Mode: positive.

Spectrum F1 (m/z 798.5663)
184.0733 (15, C5H15NO4P+), 780.5530 (59, C44H79NO8P+ (loss of H2O)), 798.5617 (100, C44H81NO9P+ (precursor))
Call: Likely formula C44H80NO9P ([M+H]+, ion C44H81NO9P+). Confidence 0.90. Elutes at 4.8 min.

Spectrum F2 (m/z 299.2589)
57.0726 (4), 81.0714 (4), 95.0843 (4), 109.1020 (5, C8H13+), 130.9381 (19), 149.1332 (5, C11H17+), 161.1342 (6), 187.0024 (24), 208.0908 (4), 243.0586 (15), 253.2460 (6), 263.2384 (15, C18H31O+ (loss of 2 H2O)), 281.2472 (100, C18H33O2+ (loss of H2O)), 299.2562 (32, C18H35O3+ (precursor))
Call: Likely formula C18H34O3 ([M+H]+, ion C18H35O3+). A better scan would help confirm this. Confidence 0.76. Elutes at 0.9 min.
Structure candidates for C18H34O3 [M+H]+, most likely first: 10-Oxooctadecanoic acid, CCCCCCCCC(=O)CCCCCCCCC(=O)O (10%); 12-Oxooctadecanoic acid, CCCCCCC(=O)CCCCCCCCCCC(=O)O (6%); 4-Oxooctadecanoic acid, CCCCCCCCCCCCCCC(=O)CCC(=O)O (3%); something else (81%)

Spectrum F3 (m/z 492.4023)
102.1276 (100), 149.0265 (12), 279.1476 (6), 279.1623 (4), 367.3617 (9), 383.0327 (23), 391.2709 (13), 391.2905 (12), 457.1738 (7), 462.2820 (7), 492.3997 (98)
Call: Tentative formulas, best first: C30H54NO4+ (46% of fragment height). Small ions: 102.1276 C6H16N+. Elutes at 7.7 min.

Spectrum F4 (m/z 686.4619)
149.0219 (25), 167.0338 (7, C8H7O4+), 205.0851 (7, C12H13O3+), 279.1584 (37, C16H23O4+), 391.2834 (100, C24H39O4+), 408.3099 (4), 645.2994 (5), 686.4670 (8, C40H64NO8+ (precursor))
Call: Best ion formula, uncertain: C40H64NO8+. This ion alone may not settle the call. Confidence 0.73. Elutes at 5.3 min.

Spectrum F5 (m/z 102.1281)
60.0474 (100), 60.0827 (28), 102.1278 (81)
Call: Best ion formula, uncertain: C6H16N+. Some main peaks are unassigned, so the spectrum may be mixed. Elutes at 5.2 min.

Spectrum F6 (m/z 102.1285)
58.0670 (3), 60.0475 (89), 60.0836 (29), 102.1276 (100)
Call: Best ion formula, uncertain: C6H16N+. Elutes at 7.9 min.

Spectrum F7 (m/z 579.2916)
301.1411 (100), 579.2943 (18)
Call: Best ion formula, uncertain: C32H44NaO8+. A better scan would help confirm this. Confidence 0.80. Elutes at 7.6 min.

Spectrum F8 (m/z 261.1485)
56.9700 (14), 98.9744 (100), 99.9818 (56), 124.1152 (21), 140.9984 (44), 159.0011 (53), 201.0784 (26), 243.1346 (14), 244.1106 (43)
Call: Best ion formula, uncertain: C16H21O3+. Possibly formed in the source. Elutes at 8.0 min.

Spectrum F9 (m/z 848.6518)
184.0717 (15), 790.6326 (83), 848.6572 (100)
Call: Best ion formula, uncertain: C50H91NO7P+. A better scan would help confirm this. Elutes at 7.7 min.

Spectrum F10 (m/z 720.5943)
317.2082 (6), 335.2215 (11, C20H31O4+), 369.3500 (100, C27H45+), 579.5331 (6, C37H71O4+), 703.5634 (16, C47H75O4+ (loss of NH3)), 720.5861 (52, C47H78NO4+ (precursor))
Call: [M+NH4]+ of C47H74O4; best candidate, uncertain: CCCCCC(O)C=CC1C(=O)C=CC1CC=CCCCC(=O)OC1CCC2(C)C(=CCC3C2CCC2(C)C(C(C)CCCC(C)C)CCC32)C1. Class: Steroids and steroid derivatives. Confidence 0.62. Elutes at 8.9 min.
Structure candidates for C47H74O4 [M+NH4]+, most likely first: CCCCCC(O)C=CC1C(=O)C=CC1CC=CCCCC(=O)OC1CCC2(C)C(=CCC3C2CCC2(C)C(C(C)CCCC(C)C)CCC32)C1 (62%); something else (38%)

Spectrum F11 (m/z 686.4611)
149.0223 (27, C8H5O3+), 167.0339 (7, C8H7O4+), 205.0849 (8, C12H13O3+), 261.1472 (3), 279.1582 (37, C16H23O4+), 391.2836 (100, C24H39O4+), 408.3110 (4), 686.4645 (12, C40H64NO8+ (precursor))
Call: Best ion formula, uncertain: C40H64NO8+. This ion alone may not settle the call. Confidence 0.65. Elutes at 3.6 min.

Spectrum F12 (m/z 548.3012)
119.0853 (19, C9H11+), 133.0643 (7, C9H9O+), 263.1265 (8, C15H19O4+), 307.1167 (4), 397.1993 (18, C24H29O5+), 411.1796 (6, C24H27O6+), 531.2734 (100, C33H39O6+ (loss of NH3)), 548.2997 (10, C33H42NO6+ (precursor))
Call: Likely formula C33H38O6 ([M+NH4]+, ion C33H42NO6+). Confidence 0.90. Elutes at 2.9 min.

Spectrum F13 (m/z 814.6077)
184.0732 (59), 673.5174 (4), 756.5472 (100, C44H78NaO6P+•), 806.5629 (14)
Call: Best ion formula, uncertain: C47H86NNaO6P+. This ion alone may not settle the call. Confidence 0.75. Elutes at 6.1 min.

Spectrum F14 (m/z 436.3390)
57.0705 (2), 149.0231 (41, C8H5O3+), 167.0329 (8, C8H7O4+), 231.1264 (2), 261.0461 (2), 261.1447 (3), 279.1594 (6, C16H23O4+), 377.1205 (10), 391.2845 (55, C24H39O4+ (loss of C2H7N)), 395.0924 (3), 401.3422 (5), 418.3919 (2), 419.3774 (6), 436.3441 (100, C26H46NO4+ (precursor))
Call: Likely formula C26H42O4 ([M+NH4]+, ion C26H46NO4+). A better scan would help confirm this. Confidence 0.86. Elutes at 3.5 min.

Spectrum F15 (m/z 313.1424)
81.0739 (5), 91.0542 (74, C7H7+), 105.0271 (13), 149.0224 (100, C8H5O3+), 187.0318 (12), 205.0887 (27), 226.9877 (7), 257.2385 (4), 269.0333 (12), 269.0594 (4), 295.2646 (3), 296.2246 (5), 296.2343 (6)
Call: [M+H]+ of C19H20O4; probably Benzyl butyl phthalate, CCCCOC(=O)c1ccccc1C(=O)OCc1ccccc1 or a near isomer. A better scan would help confirm this. Confidence 0.81. Elutes at 11.2 min.
Structure candidates for C19H20O4 [M+H]+, most likely first: Benzyl butyl phthalate, CCCCOC(=O)c1ccccc1C(=O)OCc1ccccc1 (81%); something else (19%)

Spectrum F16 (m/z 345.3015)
57.0714 (3), 71.0870 (4), 81.0706 (3), 95.0854 (4, C7H11+), 98.9850 (5), 109.1009 (3), 253.2521 (26, C17H33O+ (loss of C3H8O3)), 262.9806 (6), 271.2625 (6, C17H35O2+ (loss of C3H6O2)), 285.1674 (4), 327.2897 (100, C20H39O3+ (loss of H2O)), 328.0807 (38), 329.0049 (12), 345.2985 (43, C20H41O4+ (precursor))
Call: Tentatively the lipid MG 17:0 (C20H40O4, [M+H]+). A better scan would help confirm this. Confidence 0.63. Elutes at 3.3 min.

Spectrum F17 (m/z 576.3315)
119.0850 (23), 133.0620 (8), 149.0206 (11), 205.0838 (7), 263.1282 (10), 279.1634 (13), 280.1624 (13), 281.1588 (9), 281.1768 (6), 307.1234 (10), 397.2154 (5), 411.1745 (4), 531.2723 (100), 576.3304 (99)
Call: Neutral losses: C2H7N to 531.2723. Small ions: 119.0850 C9H11+. Elutes at 3.1 min.

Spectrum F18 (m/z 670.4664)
119.0859 (23, C9H11+), 385.2944 (4, C22H41O5+), 519.3679 (6, C31H51O6+), 533.3542 (5), 653.4408 (100, C40H61O7+ (loss of NH3)), 670.4670 (46, C40H64NO7+ (precursor))
Call: Likely formula C40H60O7 ([M+NH4]+, ion C40H64NO7+). Confidence 0.79. Elutes at 5.4 min.
Structure candidates for C40H60O7 [M+NH4]+, most likely first: CCCCCCCCCCCCCCCCCC(=O)OCC(O)C1OC(c2ccc(C)cc2)OC2COC(c3ccc(C)cc3)OC21 (30%); CCCCCCCCCCCCCCCCCC(=O)OCC(O)C1OC(c2ccc(C)c(C)c2)OC2COC(c3ccccc3)OC21 (in silico) (3%); CCCCCCCCCCCCCCCC(=O)OCC(O)C1OC(c2ccc(CC)cc2)OC2COC(c3ccc(CC)cc3)OC21 (in silico) (3%); something else (64%)

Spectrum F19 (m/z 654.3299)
393.0866 (4), 525.1798 (11, C25H35O8P2+), 581.2416 (27, C29H43O8P2+ (loss of C4H11N)), 637.3040 (100, C33H51O8P2+ (loss of NH3)), 654.3309 (13, C33H54NO8P2+ (precursor))
Call: [M+NH4]+ of C33H50O8P2; best candidate, uncertain: CC(C)(C)c1ccc(OP2(=O)OCC3(CO2)COP(=O)(Oc2ccc(C(C)(C)C)cc2C(C)(C)C)OC3)c(C(C)(C)C)c1. Confidence 0.63. Elutes at 2.7 min.
Structure candidates for C33H50O8P2 [M+NH4]+, most likely first: CC(C)(C)c1ccc(OP2(=O)OCC3(CO2)COP(=O)(Oc2ccc(C(C)(C)C)cc2C(C)(C)C)OC3)c(C(C)(C)C)c1 (63%); something else (37%)

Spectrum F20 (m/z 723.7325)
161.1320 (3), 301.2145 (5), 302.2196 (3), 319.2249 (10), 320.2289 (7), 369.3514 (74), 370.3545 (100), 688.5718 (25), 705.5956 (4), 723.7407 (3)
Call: Tentative formulas, best first: C46H95N2O3+ (61% of fragment height). Elutes at 8.6 min.

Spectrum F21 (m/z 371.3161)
59.0628 (10), 71.0855 (5, C5H11+), 83.0491 (4, C5H7O+), 101.0602 (11, C5H9O2+), 111.0442 (18, C6H7O2+), 129.0546 (62, C6H9O3+), 147.0649 (18, C6H11O4+), 166.9511 (5), 241.1792 (17, C14H25O3+), 259.1909 (25, C14H27O4+), 266.9855 (5), 268.9761 (23), 354.3468 (5), 371.3161 (100, C22H43O4+ (precursor))
Call: [M+H]+ of C22H42O4; best candidate, uncertain: Di(2-ethylhexyl) adipate, CCCCC(CC)COC(=O)CCCCC(=O)OCC(CC)CCCC. Class: Fatty Acyls. Confidence 0.55. Elutes at 4.2 min.
Structure candidates for C22H42O4 [M+H]+, most likely first: Di(2-ethylhexyl) adipate, CCCCC(CC)COC(=O)CCCCC(=O)OCC(CC)CCCC (55%); Dioctyl adipate, CCCCCCCCOC(=O)CCCCC(=O)OCCCCCCCC (12%); bis(6-methylheptyl) hexanedioate, CC(C)CCCCCOC(=O)CCCCC(=O)OCCCCCC(C)C (4%); something else (29%)

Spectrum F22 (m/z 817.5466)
217.1580 (21, C15H21O+), 219.1737 (85, C15H23O+), 260.1639 (8, C16H22NO2+), 346.1754 (26, C18H24N3O4+), 564.3414 (98, C33H46N3O5+), 632.3306 (33, C36H46N3O7+), 688.3931 (42, C40H54N3O7+), 744.4557 (26, C44H62N3O7+ (loss of C4H11N)), 782.5086 (46, C48H68N3O6+ (loss of H2O + NH3)), 817.5444 (100, C48H73N4O7+ (precursor))
Call: Likely formula C48H69N3O7 ([M+NH4]+, ion C48H73N4O7+). Class: Benzene and substituted derivatives. Confidence 0.74. Elutes at 5.3 min.
Structure candidates for C48H69N3O7 [M+NH4]+, most likely first: CC(C)(C)c1cc(Cn2c(=O)n(Cc3cc(C(C)(C)C)c(O)c(C(C)(C)C)c3)c(=O)n(C(O)c3cc(C(C)(C)C)c(O)c(C(C)(C)C)c3)c2=O)cc(C(C)(C)C)c1O (in silico) (12%); CC(C)(C)c1cc(Cn2c(=O)n(Cc3cc(C(C)(C)C)c(O)c(C(C)(C)C)c3)c(=O)n(Cc3cc(C(C)(C)C)c(O)c(C(C)(C)CO)c3)c2=O)cc(C(C)(C)C)c1O (in silico) (4%); something else (84%)

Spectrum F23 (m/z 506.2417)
147.0203 (7, C5H8O3P+), 321.0293 (30, C11H15O7P2+), 377.0910 (93, C15H23O7P2+), 433.1530 (53, C19H31O7P2+ (loss of C4H11N)), 489.2164 (100, C23H39O7P2+ (loss of NH3)), 506.2417 (31, C23H42NO7P2+ (precursor))
Call: Likely formula C23H38O7P2 ([M+NH4]+, ion C23H42NO7P2+). Confidence 0.81. Elutes at 2.2 min.
Structure candidates for C23H38O7P2 [M+NH4]+, most likely first: CC(C)(C)c1cc(C(C)(C)C)c(OP2OCC3(CO2)COP(=O)(O)OC3)c(C(C)(C)C)c1 (in silico) (18%); something else (82%)

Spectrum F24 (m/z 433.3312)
57.0731 (4), 71.0878 (11), 85.1022 (12, C6H13+), 127.1493 (7), 141.1629 (6, C10H21+), 149.0241 (37, C8H5O3+), 155.0720 (7), 167.0325 (6), 275.1677 (5), 289.1875 (4), 293.1761 (16, C17H25O4+), 307.1875 (4), 416.2211 (4), 433.3320 (100, C27H45O4+ (precursor))
Call: Likely formula C27H44O4 ([M+H]+, ion C27H45O4+). Class: Benzene and substituted derivatives. A better scan would help confirm this. Confidence 0.92. Elutes at 5.0 min.
Structure candidates for C27H44O4 [M+H]+, most likely first: 2-O-decyl 1-O-nonyl benzene-1,2-dicarboxylate, CCCCCCCCCCOC(=O)c1ccccc1C(=O)OCCCCCCCCC (13%); something else (87%)

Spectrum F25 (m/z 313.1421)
91.0553 (64, C7H7+), 121.0278 (8, C7H5O2+), 121.0975 (4), 149.0232 (100, C8H5O3+), 161.1335 (3), 184.1065 (5), 205.0851 (38, C12H13O3+), 253.2085 (11), 255.2046 (11), 257.2477 (8), 313.1413 (47, C19H21O4+ (precursor))
Call: [M+H]+ of C19H20O4; probably Benzyl butyl phthalate, CCCCOC(=O)c1ccccc1C(=O)OCc1ccccc1 or a near isomer. Class: Benzene and substituted derivatives. Confidence 0.70. Elutes at 7.7 min.
Structure candidates for C19H20O4 [M+H]+, most likely first: Benzyl butyl phthalate, CCCCOC(=O)c1ccccc1C(=O)OCc1ccccc1 (70%); something else (30%)

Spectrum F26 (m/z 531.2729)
119.0857 (59, C9H11+), 133.0647 (13, C9H9O+), 235.1476 (4, C18H19+), 243.1018 (2, C15H15O3+), 263.1281 (7, C15H19O4+), 307.1156 (6, C16H19O6+), 397.2001 (12, C24H29O5+), 411.1783 (11, C24H27O6+), 531.2730 (100, C33H39O6+ (precursor))
Call: Best ion formula, uncertain: C33H39O6+. This ion alone may not settle the call. Confidence 0.88. Elutes at 2.2 min.

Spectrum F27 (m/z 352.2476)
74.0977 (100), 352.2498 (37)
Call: Ion formula C20H34NO4+; adduct and structure open. A better scan would help confirm this. Elutes at 11.0 min.

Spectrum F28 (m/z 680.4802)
439.2054 (3), 495.2639 (15, C30H40O4P+), 551.3268 (19, C34H48O4P+), 607.3918 (29, C38H56O4P+ (loss of C4H11N)), 663.4533 (100, C42H64O4P+ (loss of NH3)), 680.4784 (19, C42H67NO4P+ (precursor))
Call: [M+NH4]+ of C42H63O4P; probably Tris(2,4-di-tert-butylphenyl)phosphate, CC(C)(C)c1ccc(OP(=O)(Oc2ccc(C(C)(C)C)cc2C(C)(C)C)Oc2ccc(C(C)(C)C)cc2C(C)(C)C)c(C(C)(C)C)c1 or a near isomer. Class: Organic phosphoric acids and derivatives. Confidence 0.75. Elutes at 7.9 min.
Structure candidates for C42H63O4P [M+NH4]+, most likely first: Tris(2,4-di-tert-butylphenyl)phosphate, CC(C)(C)c1ccc(OP(=O)(Oc2ccc(C(C)(C)C)cc2C(C)(C)C)Oc2ccc(C(C)(C)C)cc2C(C)(C)C)c(C(C)(C)C)c1 (39%); something else (61%)

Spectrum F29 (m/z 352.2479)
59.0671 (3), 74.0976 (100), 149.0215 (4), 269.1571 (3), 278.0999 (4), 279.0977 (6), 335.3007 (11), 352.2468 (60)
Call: Ion formula C20H34NO4+; adduct and structure open. A better scan would help confirm this. Elutes at 2.9 min.

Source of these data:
Organism: Mus musculus
Material: plasma
Strain: C57BL/6
Treatment: high-fat diet
Time: 16 weeks of age
Dataset: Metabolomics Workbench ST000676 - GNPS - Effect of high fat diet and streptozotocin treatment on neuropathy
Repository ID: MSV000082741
